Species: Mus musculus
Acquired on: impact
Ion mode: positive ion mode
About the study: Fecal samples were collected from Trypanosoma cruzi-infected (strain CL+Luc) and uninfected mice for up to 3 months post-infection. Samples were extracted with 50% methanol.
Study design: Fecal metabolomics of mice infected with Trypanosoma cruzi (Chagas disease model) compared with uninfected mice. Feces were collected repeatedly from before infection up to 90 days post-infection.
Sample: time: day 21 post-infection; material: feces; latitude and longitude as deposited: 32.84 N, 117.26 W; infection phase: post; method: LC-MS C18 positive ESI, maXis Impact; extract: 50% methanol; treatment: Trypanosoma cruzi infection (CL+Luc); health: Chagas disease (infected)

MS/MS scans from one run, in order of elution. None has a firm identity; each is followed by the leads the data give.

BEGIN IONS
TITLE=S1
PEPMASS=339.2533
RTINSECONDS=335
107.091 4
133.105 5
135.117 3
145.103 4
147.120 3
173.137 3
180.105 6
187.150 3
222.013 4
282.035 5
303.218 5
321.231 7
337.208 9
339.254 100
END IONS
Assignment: Composition C18H36NaO4+; not identified further. Another ion of the same compound would help confirm this.

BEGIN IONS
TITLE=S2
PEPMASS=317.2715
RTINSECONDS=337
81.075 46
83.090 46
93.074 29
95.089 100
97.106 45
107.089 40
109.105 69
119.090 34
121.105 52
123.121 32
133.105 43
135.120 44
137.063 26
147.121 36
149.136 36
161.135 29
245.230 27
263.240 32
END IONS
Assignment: Ion C18H37O4+, likely [M+H]+ of C18H36O4; structure open. Some main peaks are unassigned, so the spectrum may be mixed.

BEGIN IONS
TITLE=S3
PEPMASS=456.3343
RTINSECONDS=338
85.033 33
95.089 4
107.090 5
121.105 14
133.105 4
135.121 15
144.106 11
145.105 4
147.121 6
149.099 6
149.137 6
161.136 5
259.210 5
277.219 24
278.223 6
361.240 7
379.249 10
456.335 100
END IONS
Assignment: Tentative composition C25H46NO6+. A better scan would help confirm this.

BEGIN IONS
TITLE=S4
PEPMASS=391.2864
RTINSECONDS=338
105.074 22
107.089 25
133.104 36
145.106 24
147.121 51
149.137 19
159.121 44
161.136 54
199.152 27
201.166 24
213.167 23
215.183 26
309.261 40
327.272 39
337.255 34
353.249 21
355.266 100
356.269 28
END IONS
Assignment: Composition C24H39O4+; not identified further. A better scan would help confirm this. Some main peaks are unassigned, so the spectrum may be mixed.

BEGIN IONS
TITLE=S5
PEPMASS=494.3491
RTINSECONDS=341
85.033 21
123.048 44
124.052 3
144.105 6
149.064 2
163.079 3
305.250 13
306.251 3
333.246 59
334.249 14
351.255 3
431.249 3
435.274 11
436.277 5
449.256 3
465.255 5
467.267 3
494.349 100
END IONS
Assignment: Tentative composition C28H48NO6+. A better scan would help confirm this.

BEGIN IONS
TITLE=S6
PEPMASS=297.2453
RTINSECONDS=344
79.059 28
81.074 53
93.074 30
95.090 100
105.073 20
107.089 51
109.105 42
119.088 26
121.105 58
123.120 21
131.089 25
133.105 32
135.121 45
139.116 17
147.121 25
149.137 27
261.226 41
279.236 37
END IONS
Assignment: Composition C18H33O3+; not identified further. A better scan would help confirm this. Some main peaks are unassigned, so the spectrum may be mixed.

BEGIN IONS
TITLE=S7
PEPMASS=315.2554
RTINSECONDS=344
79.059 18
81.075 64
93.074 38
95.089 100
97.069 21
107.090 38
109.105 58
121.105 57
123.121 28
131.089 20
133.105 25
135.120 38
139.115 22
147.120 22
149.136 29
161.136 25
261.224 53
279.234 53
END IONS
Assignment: Peaks explained: 279.234 C18H31O2+, 261.224 C18H29O+. Ion C18H35O4+, likely [M+H]+ of C18H34O4; structure open. Some main peaks are unassigned, so the spectrum may be mixed.

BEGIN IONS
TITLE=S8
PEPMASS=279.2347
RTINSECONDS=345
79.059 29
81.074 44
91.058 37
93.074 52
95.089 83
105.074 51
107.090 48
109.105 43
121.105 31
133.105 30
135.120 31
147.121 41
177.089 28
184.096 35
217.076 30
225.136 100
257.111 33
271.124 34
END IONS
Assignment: Tentative composition C18H31O2+. Another ion of the same compound would help confirm this. Some main peaks are unassigned, so the spectrum may be mixed.

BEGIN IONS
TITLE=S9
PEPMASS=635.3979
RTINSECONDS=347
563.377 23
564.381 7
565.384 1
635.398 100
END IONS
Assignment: Tentative composition C30H60NaO12+. Another ion of the same compound would help confirm this. Estimated probability 0.72.

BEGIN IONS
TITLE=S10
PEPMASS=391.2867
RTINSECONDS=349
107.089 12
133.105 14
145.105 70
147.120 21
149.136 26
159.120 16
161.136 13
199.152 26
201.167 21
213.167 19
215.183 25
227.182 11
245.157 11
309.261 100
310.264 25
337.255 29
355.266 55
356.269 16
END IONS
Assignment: Composition C24H39O4+; not identified further. A better scan would help confirm this. Some main peaks are unassigned, so the spectrum may be mixed.

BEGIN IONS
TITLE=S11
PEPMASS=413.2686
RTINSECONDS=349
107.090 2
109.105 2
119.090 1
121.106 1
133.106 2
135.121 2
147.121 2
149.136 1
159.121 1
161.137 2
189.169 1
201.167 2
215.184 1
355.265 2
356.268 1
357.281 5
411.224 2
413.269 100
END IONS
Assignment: Ion C24H38NaO4+, likely [M+Na]+ of C24H38O4; structure open.

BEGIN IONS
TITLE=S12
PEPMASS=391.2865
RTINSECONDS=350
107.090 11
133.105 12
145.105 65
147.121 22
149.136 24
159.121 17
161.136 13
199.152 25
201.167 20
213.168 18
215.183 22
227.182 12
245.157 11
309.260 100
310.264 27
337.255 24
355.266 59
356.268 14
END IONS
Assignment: Composition C24H39O4+; not identified further. A better scan would help confirm this. Some main peaks are unassigned, so the spectrum may be mixed.

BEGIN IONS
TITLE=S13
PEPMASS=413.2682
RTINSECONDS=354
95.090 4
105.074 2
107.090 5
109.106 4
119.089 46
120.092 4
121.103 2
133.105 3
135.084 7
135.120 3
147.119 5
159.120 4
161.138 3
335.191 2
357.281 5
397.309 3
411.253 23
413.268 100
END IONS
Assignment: Ion C24H38NaO4+, likely [M+Na]+ of C24H38O4; structure open.

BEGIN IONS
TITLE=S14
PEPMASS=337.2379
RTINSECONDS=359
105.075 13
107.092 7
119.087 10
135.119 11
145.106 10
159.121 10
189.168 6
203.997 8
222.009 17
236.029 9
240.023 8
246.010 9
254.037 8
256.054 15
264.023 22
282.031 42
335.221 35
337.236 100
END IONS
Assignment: Tentative composition C18H34NaO4+. Another ion of the same compound would help confirm this.

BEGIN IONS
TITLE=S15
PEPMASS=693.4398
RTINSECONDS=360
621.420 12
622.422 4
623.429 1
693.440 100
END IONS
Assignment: [M+Na]+ of C33H66O13; probably CCCCCCCCCCOCCOCCOCCOCCOCCOCCOCCOCCOCCOCCOCCC(=O)O or a near isomer. Estimated probability 0.71.

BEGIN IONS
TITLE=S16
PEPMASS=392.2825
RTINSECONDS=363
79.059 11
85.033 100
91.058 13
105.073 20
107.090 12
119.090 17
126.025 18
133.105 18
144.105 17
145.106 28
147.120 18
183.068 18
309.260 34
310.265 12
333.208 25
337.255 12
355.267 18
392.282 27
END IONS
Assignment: Tentative composition C23H38NO4+. A better scan would help confirm this. Some main peaks are unassigned, so the spectrum may be mixed.

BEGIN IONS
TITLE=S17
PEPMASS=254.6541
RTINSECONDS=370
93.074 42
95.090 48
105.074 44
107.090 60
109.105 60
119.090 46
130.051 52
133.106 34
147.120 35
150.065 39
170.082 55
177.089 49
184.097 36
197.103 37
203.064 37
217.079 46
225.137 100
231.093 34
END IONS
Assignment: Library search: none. No confident formula.

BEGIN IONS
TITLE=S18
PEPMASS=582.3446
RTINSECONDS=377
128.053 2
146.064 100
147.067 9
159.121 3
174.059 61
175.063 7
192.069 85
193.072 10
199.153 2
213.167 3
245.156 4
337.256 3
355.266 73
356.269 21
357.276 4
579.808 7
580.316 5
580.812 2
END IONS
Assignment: Composition C34H48NO7+; not identified further. A better scan would help confirm this. Some main peaks are unassigned, so the spectrum may be mixed.

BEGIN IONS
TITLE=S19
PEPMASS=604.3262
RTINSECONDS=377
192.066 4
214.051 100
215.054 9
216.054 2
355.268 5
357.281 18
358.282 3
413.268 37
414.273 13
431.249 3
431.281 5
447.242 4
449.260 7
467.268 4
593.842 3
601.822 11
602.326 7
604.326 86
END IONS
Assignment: Main product ions: 413.268 C24H38NaO4+, 357.281 C24H37O2+, 214.051 C12H8NO3+. Tentative composition C34H47NNaO7+. Estimated probability 0.64.
Candidates for C34H47NO7 [M+Na]+, with the chance of each: CC(CCC(=O)O)C1CCC2C3C(O)CC4CC(OC(=O)CC5C(=O)Nc6ccccc65)CCC4(C)C3CC(O)C12C (in silico) (23%) | other (77%)

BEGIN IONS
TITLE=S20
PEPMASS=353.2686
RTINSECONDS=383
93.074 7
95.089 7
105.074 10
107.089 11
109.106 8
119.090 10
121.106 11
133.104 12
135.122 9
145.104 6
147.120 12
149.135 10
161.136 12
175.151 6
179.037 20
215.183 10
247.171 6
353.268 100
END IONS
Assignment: Tentative composition C21H37O4+. A better scan would help confirm this.

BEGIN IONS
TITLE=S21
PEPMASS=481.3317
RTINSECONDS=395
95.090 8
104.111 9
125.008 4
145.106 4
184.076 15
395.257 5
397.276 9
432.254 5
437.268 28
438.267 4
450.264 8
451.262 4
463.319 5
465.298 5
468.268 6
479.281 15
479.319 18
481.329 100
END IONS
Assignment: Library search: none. No confident formula.

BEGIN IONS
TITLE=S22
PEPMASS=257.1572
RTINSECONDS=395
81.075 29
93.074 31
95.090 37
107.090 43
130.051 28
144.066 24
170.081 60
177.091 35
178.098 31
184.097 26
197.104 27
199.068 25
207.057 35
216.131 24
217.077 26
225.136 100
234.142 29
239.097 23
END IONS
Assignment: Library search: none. No confident formula.

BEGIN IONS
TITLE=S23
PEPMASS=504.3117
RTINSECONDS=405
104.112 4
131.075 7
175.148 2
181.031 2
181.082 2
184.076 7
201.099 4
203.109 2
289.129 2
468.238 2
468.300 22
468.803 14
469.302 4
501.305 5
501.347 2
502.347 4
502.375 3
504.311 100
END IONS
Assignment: Tentative composition C25H47NO7P+. May be an in-source fragment.

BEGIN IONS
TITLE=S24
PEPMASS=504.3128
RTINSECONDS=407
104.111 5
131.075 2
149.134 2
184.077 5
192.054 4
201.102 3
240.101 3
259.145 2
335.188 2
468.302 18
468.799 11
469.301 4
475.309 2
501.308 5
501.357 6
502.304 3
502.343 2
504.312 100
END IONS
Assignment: Tentative composition C25H47NO7P+. May be an in-source fragment.

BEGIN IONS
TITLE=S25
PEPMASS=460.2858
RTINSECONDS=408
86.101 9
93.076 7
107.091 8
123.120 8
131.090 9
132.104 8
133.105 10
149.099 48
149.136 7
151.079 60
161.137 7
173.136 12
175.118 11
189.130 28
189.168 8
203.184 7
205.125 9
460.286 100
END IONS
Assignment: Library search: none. No confident formula.
